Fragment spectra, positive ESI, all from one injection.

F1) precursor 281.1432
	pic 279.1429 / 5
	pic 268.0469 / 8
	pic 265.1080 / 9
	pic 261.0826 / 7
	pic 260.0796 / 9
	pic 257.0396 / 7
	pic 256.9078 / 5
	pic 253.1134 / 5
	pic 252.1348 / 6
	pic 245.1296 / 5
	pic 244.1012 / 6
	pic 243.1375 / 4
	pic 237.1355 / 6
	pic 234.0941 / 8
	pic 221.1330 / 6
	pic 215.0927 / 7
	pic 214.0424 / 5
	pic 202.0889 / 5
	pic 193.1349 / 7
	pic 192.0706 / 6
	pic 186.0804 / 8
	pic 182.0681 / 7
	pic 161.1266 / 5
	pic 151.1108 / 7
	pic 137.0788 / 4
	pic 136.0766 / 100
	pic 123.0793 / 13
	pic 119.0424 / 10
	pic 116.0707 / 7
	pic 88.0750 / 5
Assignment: Low-mass fragments fit 88.0750 C4H10NO+. No formula scored well. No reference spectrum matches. tR 1.2 min.

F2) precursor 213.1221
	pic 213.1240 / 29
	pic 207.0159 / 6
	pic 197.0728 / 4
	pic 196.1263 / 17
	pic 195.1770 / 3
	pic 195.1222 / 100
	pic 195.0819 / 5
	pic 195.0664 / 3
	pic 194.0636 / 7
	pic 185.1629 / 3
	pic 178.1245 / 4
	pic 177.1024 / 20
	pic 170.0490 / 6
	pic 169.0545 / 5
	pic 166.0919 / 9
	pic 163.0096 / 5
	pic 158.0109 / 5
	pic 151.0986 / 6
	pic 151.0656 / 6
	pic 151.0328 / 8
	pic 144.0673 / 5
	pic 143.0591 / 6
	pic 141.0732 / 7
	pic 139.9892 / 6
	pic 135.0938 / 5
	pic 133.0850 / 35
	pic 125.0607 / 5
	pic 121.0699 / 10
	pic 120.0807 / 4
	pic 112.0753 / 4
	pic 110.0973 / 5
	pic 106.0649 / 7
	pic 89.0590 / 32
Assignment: Low-mass fragments fit 106.0649 C7H8N+, 89.0590 C4H9O2+. Possible markers: 89.0590 (polyethylene glycol unit). No formula scored well. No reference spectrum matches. tR 0.9 min.

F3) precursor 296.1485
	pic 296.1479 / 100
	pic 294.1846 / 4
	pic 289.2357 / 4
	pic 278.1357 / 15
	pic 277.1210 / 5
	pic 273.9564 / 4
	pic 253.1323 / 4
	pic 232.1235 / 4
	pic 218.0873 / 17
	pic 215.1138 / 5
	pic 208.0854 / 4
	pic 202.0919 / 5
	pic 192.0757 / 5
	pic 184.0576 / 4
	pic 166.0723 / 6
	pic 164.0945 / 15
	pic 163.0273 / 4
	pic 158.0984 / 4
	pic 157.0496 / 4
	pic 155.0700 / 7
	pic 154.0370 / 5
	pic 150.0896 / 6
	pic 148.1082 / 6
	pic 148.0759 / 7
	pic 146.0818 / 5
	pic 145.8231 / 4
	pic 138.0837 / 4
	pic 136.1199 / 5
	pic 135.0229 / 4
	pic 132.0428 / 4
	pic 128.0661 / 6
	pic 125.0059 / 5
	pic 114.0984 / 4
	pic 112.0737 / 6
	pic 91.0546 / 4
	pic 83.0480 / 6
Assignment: Losses from the precursor: C6H10O4 to 150.0896. Low-mass fragments fit 166.0723 C6H8N5O+, 157.0496 C7H9O4+, 155.0700 C8H11O3+, 148.1082 C5H14N3O2+, 91.0546 C7H7+. Possible markers: 91.0546 (benzyl or tropylium). No formula scored well. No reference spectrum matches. tR 0.6 min.

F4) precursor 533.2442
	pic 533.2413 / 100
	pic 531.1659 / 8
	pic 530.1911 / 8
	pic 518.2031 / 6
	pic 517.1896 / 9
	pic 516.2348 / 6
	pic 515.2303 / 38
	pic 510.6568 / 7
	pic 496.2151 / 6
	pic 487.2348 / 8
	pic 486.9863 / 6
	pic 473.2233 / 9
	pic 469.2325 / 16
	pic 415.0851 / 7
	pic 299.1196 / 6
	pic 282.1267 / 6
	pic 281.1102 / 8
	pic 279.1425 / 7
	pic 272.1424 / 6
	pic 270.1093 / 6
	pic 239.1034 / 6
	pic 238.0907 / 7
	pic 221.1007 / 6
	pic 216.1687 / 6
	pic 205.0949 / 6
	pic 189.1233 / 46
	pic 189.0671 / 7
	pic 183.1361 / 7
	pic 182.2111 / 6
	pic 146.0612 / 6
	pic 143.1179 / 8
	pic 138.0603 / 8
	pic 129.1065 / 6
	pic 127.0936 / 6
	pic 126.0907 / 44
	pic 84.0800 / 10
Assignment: Losses from the precursor: C2H4O2 to 473.2233. Low-mass fragments fit 143.1179 C7H15N2O+, 126.0907 C7H12NO+. No formula scored well. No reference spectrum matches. tR 2.0 min.

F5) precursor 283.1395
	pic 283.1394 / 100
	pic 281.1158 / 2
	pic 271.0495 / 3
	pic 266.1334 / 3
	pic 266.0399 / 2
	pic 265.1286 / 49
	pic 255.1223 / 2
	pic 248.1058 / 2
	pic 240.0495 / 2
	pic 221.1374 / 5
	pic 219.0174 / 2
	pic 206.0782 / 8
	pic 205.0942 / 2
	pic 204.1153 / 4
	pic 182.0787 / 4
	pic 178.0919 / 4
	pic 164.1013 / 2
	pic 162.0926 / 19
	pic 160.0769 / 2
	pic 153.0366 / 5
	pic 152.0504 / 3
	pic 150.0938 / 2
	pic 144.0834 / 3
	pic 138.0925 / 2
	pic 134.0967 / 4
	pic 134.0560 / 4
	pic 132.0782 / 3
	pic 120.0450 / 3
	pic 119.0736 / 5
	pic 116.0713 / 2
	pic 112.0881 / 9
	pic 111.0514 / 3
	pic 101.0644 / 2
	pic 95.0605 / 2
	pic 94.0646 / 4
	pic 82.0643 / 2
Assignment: Losses from the precursor: H2O to 265.1286. Low-mass fragments fit 94.0646 C6H8N+. No formula scored well. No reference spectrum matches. tR 0.6 min.

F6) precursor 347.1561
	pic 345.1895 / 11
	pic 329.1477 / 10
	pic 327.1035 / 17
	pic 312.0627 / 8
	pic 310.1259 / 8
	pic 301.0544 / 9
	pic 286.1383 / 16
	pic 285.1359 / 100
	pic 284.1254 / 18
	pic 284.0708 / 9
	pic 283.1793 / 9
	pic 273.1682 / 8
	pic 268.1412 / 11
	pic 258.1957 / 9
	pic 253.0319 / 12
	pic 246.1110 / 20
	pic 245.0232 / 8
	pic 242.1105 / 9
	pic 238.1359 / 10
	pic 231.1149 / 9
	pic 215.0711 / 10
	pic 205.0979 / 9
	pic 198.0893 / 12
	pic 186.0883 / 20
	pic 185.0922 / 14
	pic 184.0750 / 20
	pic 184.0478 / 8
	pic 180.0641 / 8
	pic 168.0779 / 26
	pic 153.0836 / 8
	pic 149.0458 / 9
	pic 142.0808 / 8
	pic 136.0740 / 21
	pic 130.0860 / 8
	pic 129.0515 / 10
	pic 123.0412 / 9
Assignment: Low-mass fragments fit 130.0860 C6H12NO2+. No formula scored well. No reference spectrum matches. tR 1.8 min.

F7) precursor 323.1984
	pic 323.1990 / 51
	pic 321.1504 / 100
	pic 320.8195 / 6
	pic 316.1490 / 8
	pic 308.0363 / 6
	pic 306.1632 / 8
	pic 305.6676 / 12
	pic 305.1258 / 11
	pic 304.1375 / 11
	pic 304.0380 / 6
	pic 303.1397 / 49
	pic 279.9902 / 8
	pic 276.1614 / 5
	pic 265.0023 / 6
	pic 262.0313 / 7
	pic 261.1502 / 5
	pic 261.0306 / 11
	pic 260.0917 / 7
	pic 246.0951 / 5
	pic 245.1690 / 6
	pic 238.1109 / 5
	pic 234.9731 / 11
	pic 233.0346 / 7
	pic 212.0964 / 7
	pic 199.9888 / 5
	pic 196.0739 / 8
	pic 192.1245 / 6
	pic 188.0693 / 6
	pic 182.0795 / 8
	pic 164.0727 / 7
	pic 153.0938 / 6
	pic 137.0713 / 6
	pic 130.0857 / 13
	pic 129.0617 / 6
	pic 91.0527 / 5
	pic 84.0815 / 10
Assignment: Low-mass fragments fit 137.0713 C7H9N2O+, 130.0857 C6H12NO2+. No formula scored well. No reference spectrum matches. tR 2.0 min.

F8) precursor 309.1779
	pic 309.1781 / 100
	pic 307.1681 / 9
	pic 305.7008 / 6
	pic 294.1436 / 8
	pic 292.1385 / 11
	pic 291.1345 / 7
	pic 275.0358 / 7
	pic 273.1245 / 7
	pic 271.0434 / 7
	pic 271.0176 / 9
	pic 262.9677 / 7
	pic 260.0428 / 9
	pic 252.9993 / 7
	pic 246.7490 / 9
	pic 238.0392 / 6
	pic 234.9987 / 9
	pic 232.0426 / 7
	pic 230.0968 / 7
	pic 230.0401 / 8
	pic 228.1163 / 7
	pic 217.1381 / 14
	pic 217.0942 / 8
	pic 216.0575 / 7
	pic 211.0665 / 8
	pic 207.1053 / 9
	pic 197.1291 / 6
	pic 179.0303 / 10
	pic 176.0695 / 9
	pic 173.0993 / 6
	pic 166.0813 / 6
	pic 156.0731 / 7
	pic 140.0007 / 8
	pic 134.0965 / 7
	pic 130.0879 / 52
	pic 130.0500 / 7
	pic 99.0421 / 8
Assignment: Low-mass fragments fit 130.0500 C5H8NO3+. No formula scored well. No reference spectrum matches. tR 1.0 min.

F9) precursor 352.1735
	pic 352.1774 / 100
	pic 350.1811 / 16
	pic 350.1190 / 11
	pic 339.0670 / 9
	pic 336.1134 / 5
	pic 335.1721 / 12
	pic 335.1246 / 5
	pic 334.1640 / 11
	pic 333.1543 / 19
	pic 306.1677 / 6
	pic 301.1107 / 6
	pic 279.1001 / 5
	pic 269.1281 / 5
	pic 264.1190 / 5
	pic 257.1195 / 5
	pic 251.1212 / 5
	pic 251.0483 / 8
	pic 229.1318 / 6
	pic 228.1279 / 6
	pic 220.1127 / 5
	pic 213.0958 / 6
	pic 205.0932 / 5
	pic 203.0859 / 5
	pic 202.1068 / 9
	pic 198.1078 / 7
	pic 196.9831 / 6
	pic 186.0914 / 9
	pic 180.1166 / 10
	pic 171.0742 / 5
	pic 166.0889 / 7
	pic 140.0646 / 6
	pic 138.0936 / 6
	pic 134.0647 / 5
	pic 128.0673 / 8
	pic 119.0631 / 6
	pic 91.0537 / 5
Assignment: Losses from the precursor: CH2O2 to 306.1677. Low-mass fragments fit 91.0537 C7H7+. Possible markers: 91.0537 (benzyl or tropylium). No formula scored well. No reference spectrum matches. tR 1.9 min.

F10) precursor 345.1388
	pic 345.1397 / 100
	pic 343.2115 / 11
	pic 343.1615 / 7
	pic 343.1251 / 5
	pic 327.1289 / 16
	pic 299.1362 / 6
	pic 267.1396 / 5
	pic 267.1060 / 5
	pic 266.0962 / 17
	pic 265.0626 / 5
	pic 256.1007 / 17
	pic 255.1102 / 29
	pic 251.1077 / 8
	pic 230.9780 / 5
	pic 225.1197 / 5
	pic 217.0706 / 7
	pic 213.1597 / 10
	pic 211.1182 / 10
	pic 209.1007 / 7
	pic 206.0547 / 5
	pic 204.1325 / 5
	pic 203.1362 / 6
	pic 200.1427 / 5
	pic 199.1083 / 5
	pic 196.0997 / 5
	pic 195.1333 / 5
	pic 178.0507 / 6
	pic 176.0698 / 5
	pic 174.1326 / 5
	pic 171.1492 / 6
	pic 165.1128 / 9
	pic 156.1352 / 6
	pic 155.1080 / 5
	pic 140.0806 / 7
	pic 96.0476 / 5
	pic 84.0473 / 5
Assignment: Losses from the precursor: H2O to 327.1289. Low-mass fragments fit 165.1128 C8H13N4+. No formula scored well. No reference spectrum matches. tR 0.7 min.

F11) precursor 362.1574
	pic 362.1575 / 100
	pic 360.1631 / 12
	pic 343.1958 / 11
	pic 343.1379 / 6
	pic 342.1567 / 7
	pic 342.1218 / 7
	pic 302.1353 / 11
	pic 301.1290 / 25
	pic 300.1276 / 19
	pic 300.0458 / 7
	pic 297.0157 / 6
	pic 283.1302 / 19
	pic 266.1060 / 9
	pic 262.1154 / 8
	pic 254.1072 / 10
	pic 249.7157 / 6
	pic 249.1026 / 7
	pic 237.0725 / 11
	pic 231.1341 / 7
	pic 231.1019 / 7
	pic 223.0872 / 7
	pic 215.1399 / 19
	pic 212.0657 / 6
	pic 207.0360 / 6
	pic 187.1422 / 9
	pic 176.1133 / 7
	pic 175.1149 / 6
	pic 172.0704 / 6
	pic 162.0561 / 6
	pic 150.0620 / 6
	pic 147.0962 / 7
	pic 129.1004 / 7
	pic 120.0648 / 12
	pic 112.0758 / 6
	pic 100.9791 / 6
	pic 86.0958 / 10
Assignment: Low-mass fragments fit 120.0648 C4H10NO3+, 112.0758 C6H10NO+, 86.0958 C5H12N+. Possible markers: 86.0958 (leucine or isoleucine immonium). No formula scored well. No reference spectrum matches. tR 0.8 min.

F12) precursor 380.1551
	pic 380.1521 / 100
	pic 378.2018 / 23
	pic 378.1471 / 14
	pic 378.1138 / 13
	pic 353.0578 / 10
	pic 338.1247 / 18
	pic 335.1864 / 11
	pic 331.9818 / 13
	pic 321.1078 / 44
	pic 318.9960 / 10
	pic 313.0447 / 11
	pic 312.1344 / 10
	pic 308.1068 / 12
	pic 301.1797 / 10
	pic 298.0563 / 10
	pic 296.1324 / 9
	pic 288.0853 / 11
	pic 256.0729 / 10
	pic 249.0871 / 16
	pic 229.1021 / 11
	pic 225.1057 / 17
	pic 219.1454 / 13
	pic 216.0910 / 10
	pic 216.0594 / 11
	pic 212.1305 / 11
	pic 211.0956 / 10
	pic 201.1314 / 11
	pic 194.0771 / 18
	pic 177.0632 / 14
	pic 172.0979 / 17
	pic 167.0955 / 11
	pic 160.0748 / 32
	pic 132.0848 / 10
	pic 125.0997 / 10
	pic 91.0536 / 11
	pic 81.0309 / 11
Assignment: Low-mass fragments fit 91.0536 C7H7+. Possible markers: 91.0536 (benzyl or tropylium). No formula scored well. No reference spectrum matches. tR 2.0 min.

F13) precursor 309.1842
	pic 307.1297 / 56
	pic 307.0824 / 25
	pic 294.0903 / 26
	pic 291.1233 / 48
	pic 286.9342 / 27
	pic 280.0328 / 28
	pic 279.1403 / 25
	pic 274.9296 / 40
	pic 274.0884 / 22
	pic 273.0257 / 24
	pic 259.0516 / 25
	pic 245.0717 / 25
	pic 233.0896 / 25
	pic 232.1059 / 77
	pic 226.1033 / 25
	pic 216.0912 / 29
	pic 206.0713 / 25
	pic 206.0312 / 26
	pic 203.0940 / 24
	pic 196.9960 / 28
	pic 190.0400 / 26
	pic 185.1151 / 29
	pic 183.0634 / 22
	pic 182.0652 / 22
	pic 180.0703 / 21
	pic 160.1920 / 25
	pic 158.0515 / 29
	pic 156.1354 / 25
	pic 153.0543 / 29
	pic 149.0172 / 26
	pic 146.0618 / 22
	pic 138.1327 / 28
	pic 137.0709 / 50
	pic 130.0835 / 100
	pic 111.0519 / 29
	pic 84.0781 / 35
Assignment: No formula scored well. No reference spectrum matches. tR 0.9 min.

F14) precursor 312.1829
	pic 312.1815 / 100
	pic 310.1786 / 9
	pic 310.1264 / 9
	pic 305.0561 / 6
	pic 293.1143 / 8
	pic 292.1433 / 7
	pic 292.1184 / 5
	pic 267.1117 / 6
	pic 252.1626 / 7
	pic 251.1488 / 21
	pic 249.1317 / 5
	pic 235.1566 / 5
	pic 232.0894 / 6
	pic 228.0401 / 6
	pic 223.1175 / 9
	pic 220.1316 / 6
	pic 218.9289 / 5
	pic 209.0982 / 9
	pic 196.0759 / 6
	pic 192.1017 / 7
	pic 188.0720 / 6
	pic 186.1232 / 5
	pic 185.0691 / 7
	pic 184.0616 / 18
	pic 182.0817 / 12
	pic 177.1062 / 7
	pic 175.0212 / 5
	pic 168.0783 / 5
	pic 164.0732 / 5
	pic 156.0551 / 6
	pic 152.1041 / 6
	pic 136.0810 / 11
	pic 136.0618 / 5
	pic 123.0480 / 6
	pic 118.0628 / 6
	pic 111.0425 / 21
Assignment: Losses from the precursor: C2H4O2 to 252.1626. Low-mass fragments fit 156.0551 C9H6N3+, 136.0618 C5H6N5+. Possible markers: 136.0618 (protonated adenine). No formula scored well. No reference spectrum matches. tR 0.7 min.

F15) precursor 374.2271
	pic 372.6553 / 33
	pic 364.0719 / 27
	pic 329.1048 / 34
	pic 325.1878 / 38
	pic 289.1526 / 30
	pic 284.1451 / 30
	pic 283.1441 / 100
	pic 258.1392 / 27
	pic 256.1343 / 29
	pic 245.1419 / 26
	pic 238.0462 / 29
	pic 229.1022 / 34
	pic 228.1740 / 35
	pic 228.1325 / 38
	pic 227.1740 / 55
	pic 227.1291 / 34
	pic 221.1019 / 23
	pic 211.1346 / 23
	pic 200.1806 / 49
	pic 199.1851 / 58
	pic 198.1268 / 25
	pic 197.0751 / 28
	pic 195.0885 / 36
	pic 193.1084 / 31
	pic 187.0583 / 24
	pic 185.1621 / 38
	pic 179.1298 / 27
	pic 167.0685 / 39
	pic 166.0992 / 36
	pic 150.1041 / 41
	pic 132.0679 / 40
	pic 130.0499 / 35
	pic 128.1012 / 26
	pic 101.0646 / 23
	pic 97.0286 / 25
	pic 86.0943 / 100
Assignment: Low-mass fragments fit 130.0499 C5H8NO3+, 97.0286 C5H5O2+. No formula scored well. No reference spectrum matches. tR 2.0 min.

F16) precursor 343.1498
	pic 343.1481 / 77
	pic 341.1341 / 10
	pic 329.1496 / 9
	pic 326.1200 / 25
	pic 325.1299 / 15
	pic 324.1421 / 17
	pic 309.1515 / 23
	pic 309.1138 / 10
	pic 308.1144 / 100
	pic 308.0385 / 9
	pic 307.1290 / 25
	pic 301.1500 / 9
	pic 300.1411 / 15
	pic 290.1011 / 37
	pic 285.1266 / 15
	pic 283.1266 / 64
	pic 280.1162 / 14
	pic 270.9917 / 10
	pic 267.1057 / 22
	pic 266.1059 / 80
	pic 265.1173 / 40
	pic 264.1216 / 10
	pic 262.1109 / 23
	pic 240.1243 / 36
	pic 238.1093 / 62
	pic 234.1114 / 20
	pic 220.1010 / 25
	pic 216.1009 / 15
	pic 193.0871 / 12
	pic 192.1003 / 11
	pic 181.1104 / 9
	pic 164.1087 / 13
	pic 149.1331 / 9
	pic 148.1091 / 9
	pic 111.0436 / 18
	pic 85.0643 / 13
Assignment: Best ion formula, uncertain: C15H23N2O7+. tR 1.9 min.

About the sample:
Organism: Homo sapiens
Acquired on: maXis
Study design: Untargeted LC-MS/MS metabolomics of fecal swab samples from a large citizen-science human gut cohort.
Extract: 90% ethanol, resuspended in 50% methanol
Material: feces
Dataset: AmericanGut3K dataset
Keywords: Fecal
